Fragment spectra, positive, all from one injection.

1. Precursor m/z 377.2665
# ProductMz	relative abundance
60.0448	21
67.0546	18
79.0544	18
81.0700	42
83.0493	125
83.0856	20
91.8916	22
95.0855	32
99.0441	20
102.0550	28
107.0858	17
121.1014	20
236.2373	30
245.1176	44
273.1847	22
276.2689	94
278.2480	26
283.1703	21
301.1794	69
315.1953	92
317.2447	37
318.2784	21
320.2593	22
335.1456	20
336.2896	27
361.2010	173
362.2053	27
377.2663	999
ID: The ion is C21H38NaO4+. This ion alone may not settle the call. tR 5.0 min.

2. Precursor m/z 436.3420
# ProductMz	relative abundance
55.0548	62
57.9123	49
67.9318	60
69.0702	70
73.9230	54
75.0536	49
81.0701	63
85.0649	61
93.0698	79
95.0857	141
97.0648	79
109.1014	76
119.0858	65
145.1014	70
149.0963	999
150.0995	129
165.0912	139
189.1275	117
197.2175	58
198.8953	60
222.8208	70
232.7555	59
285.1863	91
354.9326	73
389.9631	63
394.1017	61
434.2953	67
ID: Ion formula probably C26H46NO4+. Confidence 0.86. tR 5.0 min.
Ranked candidates: Maxacalcitol, C=C1C(=CC=C2CCCC3(C)C2CCC3C(C)OCCC(C)(C)O)CC(O)CC1O as [M+NH4]+: 0.22; 6-(2-oxohexadecanoylamino)deca-2,4-dienoic acid, CCCCCCCCCCCCCCC(=O)C(=O)NC(C=CC=CC(=O)O)CCCC as [M+H]+: 0.07; something else: 0.71

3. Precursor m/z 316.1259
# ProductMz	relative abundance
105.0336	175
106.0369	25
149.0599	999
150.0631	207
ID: Ion formula probably C18H19O5+. The selected precursor is its M+1 isotope peak. Confidence 0.84. tR 5.1 min.

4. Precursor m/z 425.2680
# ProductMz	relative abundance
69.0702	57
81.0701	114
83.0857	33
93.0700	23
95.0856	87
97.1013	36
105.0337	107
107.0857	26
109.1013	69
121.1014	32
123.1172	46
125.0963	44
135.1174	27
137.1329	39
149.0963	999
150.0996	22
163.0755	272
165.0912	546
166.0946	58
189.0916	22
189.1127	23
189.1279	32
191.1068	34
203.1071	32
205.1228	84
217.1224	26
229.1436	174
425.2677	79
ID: Candidate ion formulas, none certain: C27H37O4+ (96% of fragment height). Low-mass fragments fit 149.0963 C10H13O+, 109.1013 C8H13+, 95.0856 C7H11+, 81.0701 C6H9+, 69.0702 C5H9+. tR 5.1 min.

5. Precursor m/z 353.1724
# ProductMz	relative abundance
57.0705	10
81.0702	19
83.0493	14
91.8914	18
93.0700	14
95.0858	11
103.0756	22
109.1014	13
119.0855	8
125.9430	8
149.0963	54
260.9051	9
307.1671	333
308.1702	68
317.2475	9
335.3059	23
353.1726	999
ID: Ion C20H26NaO4+, likely [M+Na]+ of C20H26O4; structure open. A better scan would help confirm this. Confidence 0.74. tR 5.2 min.

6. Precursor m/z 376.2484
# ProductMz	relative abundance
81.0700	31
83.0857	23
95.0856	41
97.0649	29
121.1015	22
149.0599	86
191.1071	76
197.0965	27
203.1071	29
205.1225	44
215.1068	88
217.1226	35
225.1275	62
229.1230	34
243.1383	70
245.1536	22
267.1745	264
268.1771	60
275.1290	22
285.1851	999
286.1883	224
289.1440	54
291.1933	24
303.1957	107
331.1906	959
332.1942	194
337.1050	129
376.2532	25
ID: Fragments: 331.1906 C20H27O4+, 303.1957 C19H27O3+, 285.1851 C19H25O2+, 267.1745 C19H23O+. Ion C22H34NO4+, likely [M+NH4]+ of C22H30O4; structure open. Confidence 0.85. tR 5.2 min.

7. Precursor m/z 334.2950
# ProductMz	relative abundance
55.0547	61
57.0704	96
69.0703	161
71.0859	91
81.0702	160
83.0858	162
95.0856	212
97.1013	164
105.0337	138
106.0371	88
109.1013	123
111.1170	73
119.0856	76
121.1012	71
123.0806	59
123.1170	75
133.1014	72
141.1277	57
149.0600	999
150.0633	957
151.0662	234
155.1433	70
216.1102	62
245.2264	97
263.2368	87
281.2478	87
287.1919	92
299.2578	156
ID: The ion is C18H40NO4+. tR 5.2 min.

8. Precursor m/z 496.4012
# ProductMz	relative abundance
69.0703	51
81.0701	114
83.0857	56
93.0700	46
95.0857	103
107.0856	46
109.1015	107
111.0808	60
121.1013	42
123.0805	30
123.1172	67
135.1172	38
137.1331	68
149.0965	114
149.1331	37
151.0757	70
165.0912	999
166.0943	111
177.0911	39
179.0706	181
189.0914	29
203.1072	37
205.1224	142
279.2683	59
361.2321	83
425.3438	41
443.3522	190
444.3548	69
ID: Candidate ion formulas, none certain: C29H54NO5+ (87% of fragment height). Low-mass fragments fit 151.0757 C9H11O2+, 149.0965 C10H13O+, 137.1331 C10H17+, 123.1172 C9H15+, 111.0808 C7H11O+, 109.1015 C8H13+, 95.0857 C7H11+, 81.0701 C6H9+. tR 5.2 min.

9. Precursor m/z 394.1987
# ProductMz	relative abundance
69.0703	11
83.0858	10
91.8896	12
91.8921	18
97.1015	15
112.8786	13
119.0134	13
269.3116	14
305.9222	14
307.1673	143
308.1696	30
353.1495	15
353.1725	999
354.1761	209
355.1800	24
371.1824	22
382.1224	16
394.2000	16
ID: No confident match or formula. tR 5.2 min.

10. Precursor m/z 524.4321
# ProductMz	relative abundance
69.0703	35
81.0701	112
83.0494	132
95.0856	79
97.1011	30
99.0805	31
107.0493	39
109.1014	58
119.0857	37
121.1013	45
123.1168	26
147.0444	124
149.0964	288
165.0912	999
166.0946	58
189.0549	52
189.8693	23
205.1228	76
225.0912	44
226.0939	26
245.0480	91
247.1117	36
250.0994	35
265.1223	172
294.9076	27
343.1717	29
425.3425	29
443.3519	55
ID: Ion C31H58NO5+, likely [M+NH4]+ of C31H54O5; structure open. A better scan would help confirm this. Confidence 0.71. tR 5.2 min.

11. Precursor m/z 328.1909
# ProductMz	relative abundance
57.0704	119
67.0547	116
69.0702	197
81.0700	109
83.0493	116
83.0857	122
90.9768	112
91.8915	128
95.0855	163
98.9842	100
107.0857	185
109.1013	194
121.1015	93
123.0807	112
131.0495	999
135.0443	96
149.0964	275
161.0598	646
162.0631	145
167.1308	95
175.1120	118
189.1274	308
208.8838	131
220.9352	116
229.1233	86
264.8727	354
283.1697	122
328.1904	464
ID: Peaks explained: 189.1274 C13H17O+, 161.0598 C10H9O2+, 149.0964 C10H13O+, 131.0495 C9H7O+, 109.1013 C8H13+, 69.0702 C5H9+. Ion formula probably C20H26NO3+. Confidence 0.88. tR 5.3 min.

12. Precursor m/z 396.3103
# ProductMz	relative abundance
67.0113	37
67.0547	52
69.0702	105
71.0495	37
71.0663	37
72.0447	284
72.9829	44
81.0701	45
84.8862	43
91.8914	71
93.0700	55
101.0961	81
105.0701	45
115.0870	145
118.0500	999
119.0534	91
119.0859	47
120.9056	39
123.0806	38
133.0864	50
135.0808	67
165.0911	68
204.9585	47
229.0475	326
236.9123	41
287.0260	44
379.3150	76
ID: The ion is C23H42NO4+. A better scan would help confirm this. Confidence 0.91. tR 5.3 min.

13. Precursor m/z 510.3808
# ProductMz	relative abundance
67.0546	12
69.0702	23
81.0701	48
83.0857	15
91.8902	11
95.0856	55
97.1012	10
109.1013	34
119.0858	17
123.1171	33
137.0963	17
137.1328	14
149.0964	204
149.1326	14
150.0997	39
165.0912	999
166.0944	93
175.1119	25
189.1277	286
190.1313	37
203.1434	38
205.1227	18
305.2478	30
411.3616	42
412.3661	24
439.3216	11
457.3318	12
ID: Fragments: 189.1277 C13H17O+, 165.0912 C10H13O2+, 149.0964 C10H13O+. Ion formula probably C29H52NO6+. Confidence 0.66. tR 5.3 min.

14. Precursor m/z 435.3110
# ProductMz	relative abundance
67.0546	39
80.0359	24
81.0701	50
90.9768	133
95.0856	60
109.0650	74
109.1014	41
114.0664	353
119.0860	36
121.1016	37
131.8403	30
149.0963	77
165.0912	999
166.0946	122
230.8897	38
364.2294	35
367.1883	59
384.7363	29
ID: Peaks explained: 165.0912 C10H13O2+, 149.0963 C10H13O+, 109.1014 C8H13+, 109.0650 C7H9O+, 95.0856 C7H11+, 81.0701 C6H9+. Ion formula probably C26H43O5+. Confidence 0.66. tR 5.3 min.

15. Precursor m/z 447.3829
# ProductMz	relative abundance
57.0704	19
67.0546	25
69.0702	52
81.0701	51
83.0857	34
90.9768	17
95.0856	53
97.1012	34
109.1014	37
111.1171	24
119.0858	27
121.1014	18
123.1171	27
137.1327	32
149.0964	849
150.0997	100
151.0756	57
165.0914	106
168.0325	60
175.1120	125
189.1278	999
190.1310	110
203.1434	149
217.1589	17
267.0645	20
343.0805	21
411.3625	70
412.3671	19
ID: Ion C29H51O3+, likely [M+H]+ of C29H50O3; structure open. Class: Prenol lipids. Confidence 0.82. tR 5.3 min.
Ranked candidates for C29H50O3 [M+H]+: Tocopherylquinone, CC1=C(C)C(=O)C(CCC(C)(O)CCCC(C)CCCC(C)CCCC(C)C)=C(C)C1=O: 0.30; Cc1c(C)c2c(c(C)c1O)CCC(C)(CCCC(C)CCCC(C)CCCC(C)(C)O)O2: 0.08; Cc1c(C)c2c(c(C)c1O)CCC(C)(CCCC(C)CCCC(C)CCC(O)C(C)C)O2: 0.03; Cc1cc(C)c2c(c1C)OC(C)(CCCC(C)CCCC(C)(O)CCCC(C)(C)O)CC2 (in silico): 0.03; something else: 0.56

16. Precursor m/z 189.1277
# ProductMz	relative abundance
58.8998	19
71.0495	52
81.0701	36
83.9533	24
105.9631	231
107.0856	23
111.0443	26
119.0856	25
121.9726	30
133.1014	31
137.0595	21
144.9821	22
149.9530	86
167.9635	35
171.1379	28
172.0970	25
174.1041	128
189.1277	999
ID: The ion is C13H17O+. A better scan would help confirm this. tR 5.3 min.

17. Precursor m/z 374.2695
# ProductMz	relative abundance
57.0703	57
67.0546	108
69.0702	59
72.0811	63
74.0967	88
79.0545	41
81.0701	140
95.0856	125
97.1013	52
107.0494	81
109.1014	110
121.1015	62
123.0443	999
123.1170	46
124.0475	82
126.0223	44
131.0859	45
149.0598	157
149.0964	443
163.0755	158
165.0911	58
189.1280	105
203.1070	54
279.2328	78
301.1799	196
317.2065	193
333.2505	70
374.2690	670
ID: Ion formula probably C23H36NO3+. Confidence 0.77. tR 5.4 min.

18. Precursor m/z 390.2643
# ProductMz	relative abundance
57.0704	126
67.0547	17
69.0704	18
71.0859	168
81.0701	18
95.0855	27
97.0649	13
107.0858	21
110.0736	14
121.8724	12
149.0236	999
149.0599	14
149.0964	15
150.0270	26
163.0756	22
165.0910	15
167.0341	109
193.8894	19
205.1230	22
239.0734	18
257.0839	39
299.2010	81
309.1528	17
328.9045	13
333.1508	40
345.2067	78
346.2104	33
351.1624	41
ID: Peaks explained: 149.0236 C8H5O3+, 71.0859 C5H11+. Ion formula probably C23H36NO4+. Confidence 0.84. tR 5.4 min.

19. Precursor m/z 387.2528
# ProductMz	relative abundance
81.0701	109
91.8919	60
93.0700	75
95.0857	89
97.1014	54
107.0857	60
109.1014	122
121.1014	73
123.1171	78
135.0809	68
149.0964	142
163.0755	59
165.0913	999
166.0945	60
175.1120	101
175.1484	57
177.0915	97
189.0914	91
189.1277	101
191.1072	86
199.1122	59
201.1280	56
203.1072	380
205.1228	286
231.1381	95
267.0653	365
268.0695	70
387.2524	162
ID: Assigned ions: 203.1072 C13H15O2+, 165.0913 C10H13O2+. Ion C24H35O4+, likely [M+H]+ of C24H34O4; structure open. Class: Prenol lipids. Confidence 0.90. tR 5.4 min.
Ranked candidates for C24H34O4 [M+H]+: 9'-Carboxy-alpha-tocotrienol, CC(=CCCC1(C)CCc2c(C)c(O)c(C)c(C)c2O1)CCC=C(C)C(=O)O: 0.49; CC(=CCCC1(C)CCc2cc(O)cc(C)c2O1)CCC=C(C)CCC(=O)O: 0.07; something else: 0.44

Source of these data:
Organism: Homo sapiens
Instrument: Q Exactive
Study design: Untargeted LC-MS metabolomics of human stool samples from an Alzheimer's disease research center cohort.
This injection: material: stool
Title: U19 Stanford ADRC Samples
